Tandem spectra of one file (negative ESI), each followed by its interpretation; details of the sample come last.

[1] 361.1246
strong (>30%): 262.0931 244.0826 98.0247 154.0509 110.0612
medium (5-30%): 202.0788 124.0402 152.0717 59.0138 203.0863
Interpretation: Tentative formulas, best first: C14H21N2O9- (90% of fragment height). Top candidate: [M-H]- of C14H22N2O9. Under C14H21N2O9-: main product ions: 262.0931 C10H16NO7-, 244.0826 C10H14NO6-, 154.0509 C7H8NO3-, 152.0717 C8H10NO2-, 124.0402 C6H6NO2-, 110.0612 C6H8NO-, 98.0247 C4H4NO2-, 59.0138 C2H3O2-. It comes off at 5.1 min. Energy setting: 33.

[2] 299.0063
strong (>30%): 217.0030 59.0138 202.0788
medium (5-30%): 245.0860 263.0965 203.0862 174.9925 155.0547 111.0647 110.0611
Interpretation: Fragments with one fitting formula: 59.0138 C2H3O2-. The spectrum may be mixed. It comes off at 5.1 min. Energy setting: 33.

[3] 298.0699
strong (>30%): 244.0825 [C10H14NO6- (H3ClO lost)] 262.0931 [C10H16NO7- (HCl lost)] 298.0700 [precursor] 154.0509 [C7H8NO3-] 110.0611 [C6H8NO-] 202.0788
medium (5-30%): 124.0402 [C6H6NO2-] 203.0866 152.0717 [C8H10NO2-] 59.0138 [C2H3O2-]
Interpretation: Tentative composition C10H17ClNO7-. (p = 0.53). It comes off at 5.1 min. Energy setting: 33.

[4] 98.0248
strong (>30%): 71.0138 [C3H3O2- (HCN lost)] 59.0138 [C2H3O2- (C2HN lost)]
medium (5-30%): 85.3238 96.1452 74.0103
Interpretation: Ion C4H4NO2-, likely [M-H]- of C4H5NO2; structure open. (p = 0.95). It comes off at 5.1 min. Energy setting: 33.
Ranked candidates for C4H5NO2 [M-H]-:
  Succinimide, O=C1CCC(=O)N1: 11%
  not listed: 89%

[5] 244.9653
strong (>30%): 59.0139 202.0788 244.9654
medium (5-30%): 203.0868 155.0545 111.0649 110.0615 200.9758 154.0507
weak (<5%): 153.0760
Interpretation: Unknown. It comes off at 5.2 min. Energy setting: 33.

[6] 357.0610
strong (>30%): 202.0788 121.0293 [C7H5O2-] 357.0600 [precursor] 203.0861
medium (5-30%): 192.9582 201.0710 [C16H9-] 313.0664
weak (<5%): 202.1030 181.0660 [C13H9O-] 209.7952
Interpretation: Tentative composition C18H13O8-. (p = 0.58). It comes off at 5.2 min. Energy setting: 33.
Ranked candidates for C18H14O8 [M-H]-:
  Dibenzoyl-tartaric acid, O=C(OC(C(=O)O)C(OC(=O)c1ccccc1)C(=O)O)c1ccccc1: 18%
  4-[2-(4-carboxybenzoyl)oxyethoxycarbonyl]benzoic acid, O=C(O)c1ccc(C(=O)OCCOC(=O)c2ccc(C(=O)O)cc2)cc1: 18%
  3-[2-(3-carboxybenzoyl)oxyethoxycarbonyl]benzoic acid, O=C(O)c1cccc(C(=O)OCCOC(=O)c2cccc(C(=O)O)c2)c1: 3%
  not listed: 61%

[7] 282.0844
strong (>30%): 150.0420 [C5H4N5O-] 282.0841 [precursor] 202.0788
medium (5-30%): 203.0867 133.0156 126.0309 [C4H4N3O2-]
weak (<5%): 107.0364 [C4H3N4-] 201.0701 108.0201
Interpretation: [M-H]- of C10H13N5O5; a weak lead is Guanosine, Nc1nc2c(ncn2C2OC(CO)C(O)C2O)c(=O)[nH]1 or something close to it. Class: Purine nucleosides. (p = 0.65). It comes off at 5.3 min. Energy setting: 33.
Ranked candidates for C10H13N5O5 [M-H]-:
  Guanosine, Nc1nc2c(ncn2C2OC(CO)C(O)C2O)c(=O)[nH]1: 22%
  not listed: 78%

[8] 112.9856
strong (>30%): 68.9958 [CF3- (CO2 lost)]
medium (5-30%): 112.9856 [precursor]
Interpretation: Likely Trifluoroacetic acid, O=C(O)C(F)(F)F (C2HF3O2, [M-H]-). Class: Carboxylic acids and derivatives. A better scan would help confirm this. (p = 0.77). It comes off at 5.3 min. Energy setting: 33.
Ranked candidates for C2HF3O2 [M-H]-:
  Trifluoroacetic acid, O=C(O)C(F)(F)F: 77%
  not listed: 23%

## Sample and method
Mass spectrometer: Thermo Orbitrap Exploris 120
Run type: pooled QC
Run details: chromatography: HILIC; ACQUITY UPLC BEH Amide (150 x 2.1 mm, 1.7 μm); material: Colon
Project: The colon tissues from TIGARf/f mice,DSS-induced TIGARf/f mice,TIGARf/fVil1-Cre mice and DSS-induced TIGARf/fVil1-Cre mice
